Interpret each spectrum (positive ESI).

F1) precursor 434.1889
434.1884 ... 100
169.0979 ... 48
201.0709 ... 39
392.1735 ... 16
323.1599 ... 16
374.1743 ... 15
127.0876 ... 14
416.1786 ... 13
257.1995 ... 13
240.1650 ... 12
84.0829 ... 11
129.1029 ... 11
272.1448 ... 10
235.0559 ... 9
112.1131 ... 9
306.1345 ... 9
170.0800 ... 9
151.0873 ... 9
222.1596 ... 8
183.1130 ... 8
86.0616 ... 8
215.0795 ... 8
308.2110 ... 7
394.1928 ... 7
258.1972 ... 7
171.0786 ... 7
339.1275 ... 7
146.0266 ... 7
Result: Precursor loses H2O to 416.1786. Small ions: 129.1029 C6H13N2O+, 127.0876 C6H11N2O+, 112.1131 C7H14N+. No confident formula. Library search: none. Elutes at 1.0 min.

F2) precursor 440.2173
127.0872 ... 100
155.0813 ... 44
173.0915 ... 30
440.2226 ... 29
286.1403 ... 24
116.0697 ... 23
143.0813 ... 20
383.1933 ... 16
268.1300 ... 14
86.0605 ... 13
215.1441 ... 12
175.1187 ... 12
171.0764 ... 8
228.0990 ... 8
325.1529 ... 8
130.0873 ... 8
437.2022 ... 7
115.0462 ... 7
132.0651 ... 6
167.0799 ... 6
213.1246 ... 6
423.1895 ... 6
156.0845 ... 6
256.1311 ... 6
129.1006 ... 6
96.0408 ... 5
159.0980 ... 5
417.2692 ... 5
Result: Tentatively NCC(=O)N1CCCC1C(=O)N1CC(O)CC1C(=O)NCC(=O)N1CCCC1C(=O)O or a related isomer (C19H29N5O7, [M+H]+). Estimated probability 0.67. Elutes at 1.0 min.
Annotated peaks: 423.1895 C19H27N4O7+ loss of NH3; 383.1933 C17H27N4O6+ loss of C2H3NO; 286.1403 C12H20N3O5+ loss of C7H10N2O2; 268.1300 C12H18N3O4+ loss of C7H12N2O3; 228.0990 C9H14N3O4+; 215.1441 C15H19O+; 213.1246 C10H17N2O3+; 175.1187 C6H15N4O2+; 171.0764 C7H11N2O3+; 155.0813 C7H11N2O2+; 143.0813 C6H11N2O2+; 132.0651 C5H10NO3+; 130.0873 C6H12NO2+; 127.0872 C6H11N2O+; 86.0605 C4H8NO+
Chance of each structure for C19H29N5O7 [M+H]+: NCC(=O)N1CCCC1C(=O)N1CC(O)CC1C(=O)NCC(=O)N1CCCC1C(=O)O: 67%; something else: 33%

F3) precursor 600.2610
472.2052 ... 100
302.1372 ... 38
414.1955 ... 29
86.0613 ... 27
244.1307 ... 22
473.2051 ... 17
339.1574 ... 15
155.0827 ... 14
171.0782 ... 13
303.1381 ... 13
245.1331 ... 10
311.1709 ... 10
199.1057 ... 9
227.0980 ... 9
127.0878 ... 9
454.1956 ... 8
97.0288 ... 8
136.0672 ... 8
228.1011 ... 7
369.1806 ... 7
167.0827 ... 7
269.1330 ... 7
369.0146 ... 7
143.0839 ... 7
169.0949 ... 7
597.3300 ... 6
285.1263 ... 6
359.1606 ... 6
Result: Small ions: 127.0878 C6H11N2O+, 97.0288 C5H5O2+. No confident formula. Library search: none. Elutes at 1.0 min.

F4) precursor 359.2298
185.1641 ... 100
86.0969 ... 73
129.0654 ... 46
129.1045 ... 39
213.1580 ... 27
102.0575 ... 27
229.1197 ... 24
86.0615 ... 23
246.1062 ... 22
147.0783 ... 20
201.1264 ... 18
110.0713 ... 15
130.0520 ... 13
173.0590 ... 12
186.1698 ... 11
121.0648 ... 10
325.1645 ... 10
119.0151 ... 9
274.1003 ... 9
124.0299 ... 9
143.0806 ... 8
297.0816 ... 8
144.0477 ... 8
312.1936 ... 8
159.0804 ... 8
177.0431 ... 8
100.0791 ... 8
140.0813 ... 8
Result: Tentative composition C16H31N4O5+. This scan alone may not settle the call. Elutes at 1.0 min.

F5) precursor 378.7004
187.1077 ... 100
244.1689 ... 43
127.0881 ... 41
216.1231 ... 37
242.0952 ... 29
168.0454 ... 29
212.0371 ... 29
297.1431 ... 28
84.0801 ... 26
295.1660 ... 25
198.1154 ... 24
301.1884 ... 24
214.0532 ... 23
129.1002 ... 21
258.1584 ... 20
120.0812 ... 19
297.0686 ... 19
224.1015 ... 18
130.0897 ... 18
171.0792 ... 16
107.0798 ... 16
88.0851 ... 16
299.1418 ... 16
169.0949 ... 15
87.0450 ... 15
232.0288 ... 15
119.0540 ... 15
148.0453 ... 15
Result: Small ions: 120.0812 C8H10N+, 87.0450 C4H7O2+, 84.0801 C5H10N+. No confident formula. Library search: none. Elutes at 1.2 min.

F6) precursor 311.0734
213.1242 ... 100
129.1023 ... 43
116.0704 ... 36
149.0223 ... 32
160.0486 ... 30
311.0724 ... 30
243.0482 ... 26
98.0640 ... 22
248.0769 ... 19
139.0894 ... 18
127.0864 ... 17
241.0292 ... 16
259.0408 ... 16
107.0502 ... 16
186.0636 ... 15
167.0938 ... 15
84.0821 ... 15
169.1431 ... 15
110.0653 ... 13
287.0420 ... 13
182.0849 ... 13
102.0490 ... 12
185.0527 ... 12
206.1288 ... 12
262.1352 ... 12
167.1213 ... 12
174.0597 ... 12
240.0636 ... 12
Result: Small ions: 116.0704 C5H10NO2+, 107.0502 C7H7O+. Formula candidates: C10H19N2O5S2+ (65% of fragment height). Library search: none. Elutes at 1.2 min.

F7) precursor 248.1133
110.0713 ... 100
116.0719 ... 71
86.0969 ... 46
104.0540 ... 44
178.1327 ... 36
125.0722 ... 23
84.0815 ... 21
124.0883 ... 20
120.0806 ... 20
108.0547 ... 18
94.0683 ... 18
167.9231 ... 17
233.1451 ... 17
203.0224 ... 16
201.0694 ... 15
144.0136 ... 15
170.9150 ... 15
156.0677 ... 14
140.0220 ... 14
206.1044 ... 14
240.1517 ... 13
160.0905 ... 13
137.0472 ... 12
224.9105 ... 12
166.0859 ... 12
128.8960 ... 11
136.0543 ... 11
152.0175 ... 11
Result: Precursor loses C5H8O4 to 116.0719. Small ions: 110.0713 C5H8N3+, 86.0969 C5H12N+, 84.0815 C5H10N+. No confident formula. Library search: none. Elutes at 1.3 min.

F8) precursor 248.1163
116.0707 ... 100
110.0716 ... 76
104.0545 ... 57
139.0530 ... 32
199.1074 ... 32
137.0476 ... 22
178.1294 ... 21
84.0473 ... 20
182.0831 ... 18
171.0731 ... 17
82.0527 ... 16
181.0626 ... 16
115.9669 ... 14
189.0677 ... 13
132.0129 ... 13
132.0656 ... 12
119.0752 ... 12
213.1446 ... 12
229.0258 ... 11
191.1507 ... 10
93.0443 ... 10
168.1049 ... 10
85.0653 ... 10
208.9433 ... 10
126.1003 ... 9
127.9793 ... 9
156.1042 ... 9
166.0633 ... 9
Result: Small ions: 116.0707 C5H10NO2+, 93.0443 C5H5N2+, 85.0653 C5H9O+. No confident formula. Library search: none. Elutes at 1.4 min.

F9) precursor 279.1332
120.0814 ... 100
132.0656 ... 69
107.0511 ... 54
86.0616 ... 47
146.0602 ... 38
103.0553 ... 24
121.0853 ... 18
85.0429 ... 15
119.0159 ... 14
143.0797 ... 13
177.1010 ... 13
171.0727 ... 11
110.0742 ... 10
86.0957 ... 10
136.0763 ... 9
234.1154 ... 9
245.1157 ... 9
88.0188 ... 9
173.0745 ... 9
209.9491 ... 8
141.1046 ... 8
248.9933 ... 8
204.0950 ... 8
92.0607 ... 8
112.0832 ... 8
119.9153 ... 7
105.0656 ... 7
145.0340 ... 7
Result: Likely formula C14H18N2O4 ([M+H]+, ion C14H19N2O4+). Likely class: Carboxylic acids and derivatives. This scan alone may not settle the call. Estimated probability 0.84. Elutes at 1.4 min.
Annotated peaks: 146.0602 C9H8NO+ loss of C5H11NO3; 136.0763 C8H10NO+ loss of C6H9NO3; 132.0656 C5H10NO3+ loss of C9H9NO; 120.0814 C8H10N+ loss of C6H9NO4; 105.0656 C3H9N2O2+ loss of C11H10O2; 103.0553 C8H7+ loss of C6H12N2O4; 86.0957 C5H12N+ loss of C9H7NO4

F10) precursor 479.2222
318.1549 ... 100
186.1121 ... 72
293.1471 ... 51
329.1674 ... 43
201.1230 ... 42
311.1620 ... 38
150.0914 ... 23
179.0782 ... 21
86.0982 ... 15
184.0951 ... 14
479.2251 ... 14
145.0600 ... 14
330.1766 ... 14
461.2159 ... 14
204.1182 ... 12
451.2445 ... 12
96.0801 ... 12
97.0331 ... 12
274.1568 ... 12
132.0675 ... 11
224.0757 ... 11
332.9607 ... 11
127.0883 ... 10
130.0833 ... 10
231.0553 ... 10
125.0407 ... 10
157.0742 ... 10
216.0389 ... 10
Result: Small ions: 96.0801 C6H10N+. No confident formula. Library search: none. Elutes at 1.6 min.

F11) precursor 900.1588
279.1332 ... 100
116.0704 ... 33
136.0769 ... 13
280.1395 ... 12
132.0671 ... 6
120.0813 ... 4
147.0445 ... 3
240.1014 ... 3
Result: Small ions: 136.0769 C8H10NO+, 116.0704 C5H10NO2+. No confident formula. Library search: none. Elutes at 1.7 min.

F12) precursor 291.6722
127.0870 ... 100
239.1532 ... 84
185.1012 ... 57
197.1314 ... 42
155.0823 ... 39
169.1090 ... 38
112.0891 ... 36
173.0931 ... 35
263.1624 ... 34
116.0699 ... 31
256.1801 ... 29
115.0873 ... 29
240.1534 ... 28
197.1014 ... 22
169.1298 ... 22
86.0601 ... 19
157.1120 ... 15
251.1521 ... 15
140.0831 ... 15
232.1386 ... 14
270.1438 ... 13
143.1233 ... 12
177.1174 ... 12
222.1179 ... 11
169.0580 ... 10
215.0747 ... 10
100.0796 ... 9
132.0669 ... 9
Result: Small ions: 86.0601 C4H8NO+. No confident formula. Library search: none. Elutes at 1.8 min.

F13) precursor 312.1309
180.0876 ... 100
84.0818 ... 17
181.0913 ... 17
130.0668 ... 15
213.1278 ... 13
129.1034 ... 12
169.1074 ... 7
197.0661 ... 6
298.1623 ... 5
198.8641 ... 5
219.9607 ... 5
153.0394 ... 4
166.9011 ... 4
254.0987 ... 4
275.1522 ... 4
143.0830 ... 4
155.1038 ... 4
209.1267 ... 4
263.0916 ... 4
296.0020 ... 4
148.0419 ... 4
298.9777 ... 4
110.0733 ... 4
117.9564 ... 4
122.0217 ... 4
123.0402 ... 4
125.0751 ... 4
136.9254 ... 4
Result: Likely formula C12H17N5O5 ([M+H]+, ion C12H18N5O5+). Likely class: Purine nucleosides. Estimated probability 0.84. Elutes at 1.8 min.
Annotated peaks: 129.1034 C6H13N2O+ loss of C6H5N3O4; 84.0818 C5H10N+
Chance of each structure for C12H17N5O5 [M+H]+: N2,N2-Dimethylguanosine, CN(C)c1nc2c(ncn2C2OC(CO)C(O)C2O)c(=O)[nH]1: 36%; something else: 64%

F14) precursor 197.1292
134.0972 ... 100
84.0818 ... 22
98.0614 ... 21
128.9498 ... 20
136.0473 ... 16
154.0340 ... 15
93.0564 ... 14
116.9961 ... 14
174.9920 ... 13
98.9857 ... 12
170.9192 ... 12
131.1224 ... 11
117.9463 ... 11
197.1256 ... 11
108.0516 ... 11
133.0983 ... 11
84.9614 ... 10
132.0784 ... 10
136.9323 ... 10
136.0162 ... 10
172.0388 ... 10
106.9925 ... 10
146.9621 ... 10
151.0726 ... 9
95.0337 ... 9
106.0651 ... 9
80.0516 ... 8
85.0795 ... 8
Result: Tentative composition C10H17N2O2+. Elutes at 2.0 min.

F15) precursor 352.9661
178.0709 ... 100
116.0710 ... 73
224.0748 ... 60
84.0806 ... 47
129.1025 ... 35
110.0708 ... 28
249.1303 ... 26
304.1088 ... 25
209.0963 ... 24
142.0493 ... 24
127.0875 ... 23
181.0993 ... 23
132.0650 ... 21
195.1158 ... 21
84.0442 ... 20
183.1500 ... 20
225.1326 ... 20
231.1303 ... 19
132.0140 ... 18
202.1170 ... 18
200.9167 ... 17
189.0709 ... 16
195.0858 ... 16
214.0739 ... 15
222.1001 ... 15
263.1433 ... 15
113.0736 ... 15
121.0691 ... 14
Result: Small ions: 142.0493 C6H8NO3+, 132.0650 C5H10NO3+, 127.0875 C6H11N2O+, 116.0710 C5H10NO2+, 110.0708 C5H8N3+, 84.0806 C5H10N+, 84.0442 C4H6NO+. No confident formula. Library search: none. Elutes at 2.2 min.

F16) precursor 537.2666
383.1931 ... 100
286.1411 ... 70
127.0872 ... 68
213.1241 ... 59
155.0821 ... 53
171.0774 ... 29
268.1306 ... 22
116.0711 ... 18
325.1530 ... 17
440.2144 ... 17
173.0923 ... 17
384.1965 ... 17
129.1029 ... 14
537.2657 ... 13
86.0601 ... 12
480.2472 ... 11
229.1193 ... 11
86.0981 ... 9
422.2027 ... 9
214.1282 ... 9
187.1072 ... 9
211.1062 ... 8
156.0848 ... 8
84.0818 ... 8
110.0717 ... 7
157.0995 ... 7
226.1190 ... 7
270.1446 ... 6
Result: Likely formula C24H36N6O8 ([M+H]+, ion C24H37N6O8+). Likely class: Carboxylic acids and derivatives. Estimated probability 0.95. Elutes at 2.3 min.
Annotated peaks: 537.2657 precursor; 480.2472 C22H34N5O7+ loss of C2H3NO; 440.2144 C19H30N5O7+ loss of C5H7NO; 422.2027 C19H28N5O6+ loss of C5H9NO2; 383.1931 C17H27N4O6+ loss of C7H10N2O2; 286.1411 C12H20N3O5+; 270.1446 C12H20N3O4+; 268.1306 C12H18N3O4+; 226.1190 C10H16N3O3+; 213.1241 C10H17N2O3+; 187.1072 C8H15N2O3+; 173.0923 C7H13N2O3+; 171.0774 C7H11N2O3+; 155.0821 C7H11N2O2+; 129.1029 C6H13N2O+; 127.0872 C6H11N2O+; 116.0711 C5H10NO2+; 110.0717 C5H8N3+; 86.0601 C4H8NO+; 84.0818 C5H10N+
Chance of each structure for C24H36N6O8 [M+H]+: NCC(=O)N1CCCC1C(=O)N1CC(O)CC1C(=O)NCC(=O)N1CCCC1C(=O)N1CC(O)CC1C=O: 30%; something else: 70%

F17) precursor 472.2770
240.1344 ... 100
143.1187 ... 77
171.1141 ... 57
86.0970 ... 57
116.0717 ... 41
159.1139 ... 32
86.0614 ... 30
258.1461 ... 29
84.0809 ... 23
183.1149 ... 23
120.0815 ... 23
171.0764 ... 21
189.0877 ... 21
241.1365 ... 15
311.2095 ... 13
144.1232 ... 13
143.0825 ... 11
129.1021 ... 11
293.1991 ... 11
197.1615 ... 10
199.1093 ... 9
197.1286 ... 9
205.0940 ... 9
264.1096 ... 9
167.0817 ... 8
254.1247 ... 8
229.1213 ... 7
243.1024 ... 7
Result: Tentative composition C21H38N5O7+. Estimated probability 0.55. Elutes at 2.4 min.
Annotated peaks: 311.2095 C15H27N4O3+ loss of C6H11NO4; 264.1096 C10H18NO7+; 258.1461 C11H20N3O4+; 243.1024 C15H15O3+; 240.1344 C11H18N3O3+; 205.0940 C6H13N4O4+; 199.1093 C9H15N2O3+; 197.1286 C10H17N2O2+; 189.0877 C7H13N2O4+; 171.1141 C8H15N2O2+; 171.0764 C7H11N2O3+; 167.0817 C8H11N2O2+; 159.1139 C7H15N2O2+; 143.1187 C7H15N2O+; 143.0825 C6H11N2O2+; 129.1021 C6H13N2O+; 120.0815 C8H10N+; 116.0717 C5H10NO2+; 86.0970 C5H12N+; 84.0809 C5H10N+

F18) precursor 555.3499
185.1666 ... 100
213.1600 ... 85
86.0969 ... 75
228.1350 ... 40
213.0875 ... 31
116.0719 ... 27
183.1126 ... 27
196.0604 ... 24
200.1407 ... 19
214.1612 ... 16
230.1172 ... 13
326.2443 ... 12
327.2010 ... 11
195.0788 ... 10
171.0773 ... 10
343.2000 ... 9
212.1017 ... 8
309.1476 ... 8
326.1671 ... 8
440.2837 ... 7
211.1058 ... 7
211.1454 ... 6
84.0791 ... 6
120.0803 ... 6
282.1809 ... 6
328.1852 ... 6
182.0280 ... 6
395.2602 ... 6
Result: Likely formula C26H46N6O7 ([M+H]+, ion C26H47N6O7+). Likely class: Polypeptides. Estimated probability 0.99. Elutes at 2.5 min.
Annotated peaks: 395.2602 C15H35N6O6+ loss of C11H12O; 328.1852 C10H26N5O7+; 326.2443 C17H32N3O3+; 326.1671 C10H24N5O7+; 282.1809 C14H24N3O3+; 230.1172 C14H16NO2+; 228.1350 C10H18N3O3+; 213.1600 C11H21N2O2+; 211.1454 C11H19N2O2+; 200.1407 C9H18N3O2+; 196.0604 C9H10NO4+; 195.0788 C12H9N3+•; 183.1126 C9H15N2O2+; 171.0773 C7H11N2O3+; 120.0803 C8H10N+; 116.0719 C5H10NO2+; 86.0969 C5H12N+

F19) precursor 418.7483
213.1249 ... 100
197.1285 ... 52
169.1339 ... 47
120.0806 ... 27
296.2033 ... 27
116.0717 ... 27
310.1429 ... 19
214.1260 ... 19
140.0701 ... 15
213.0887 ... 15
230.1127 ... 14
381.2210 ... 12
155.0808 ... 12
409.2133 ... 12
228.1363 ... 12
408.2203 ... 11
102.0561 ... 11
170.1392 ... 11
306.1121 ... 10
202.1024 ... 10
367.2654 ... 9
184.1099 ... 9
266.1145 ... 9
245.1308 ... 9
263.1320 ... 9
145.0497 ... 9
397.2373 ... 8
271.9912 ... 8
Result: Small ions: 120.0806 C8H10N+, 116.0717 C5H10NO2+, 102.0561 C4H8NO2+. No confident formula. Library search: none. Elutes at 2.5 min.

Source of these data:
Source: Bacteroides caccae
Acquired on: maXis
Method: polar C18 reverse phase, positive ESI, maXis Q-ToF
Medium: fecal culture medium with bile salts
Time: 72 h anaerobic incubation
Strain: Bacteroides caccae CL03T12C61
Material: bacterial culture
Extract: methanol
Dataset: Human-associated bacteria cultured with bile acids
